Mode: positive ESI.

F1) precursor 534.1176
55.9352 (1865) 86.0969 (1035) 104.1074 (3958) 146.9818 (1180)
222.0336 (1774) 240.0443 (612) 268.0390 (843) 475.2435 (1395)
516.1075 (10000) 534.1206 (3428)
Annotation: Low-mass fragments fit 104.1074 C5H14NO+, 86.0969 C5H12N+. Possible markers: 104.1074 (choline). Formula candidates: C23H24N3O10S+ 0.09. Eluted at 420 s.

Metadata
Organism or sample type: Homo sapiens
Study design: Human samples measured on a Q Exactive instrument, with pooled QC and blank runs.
Method: Q Exactive
Project: data grenoble-08-06-2020-blabla
Repository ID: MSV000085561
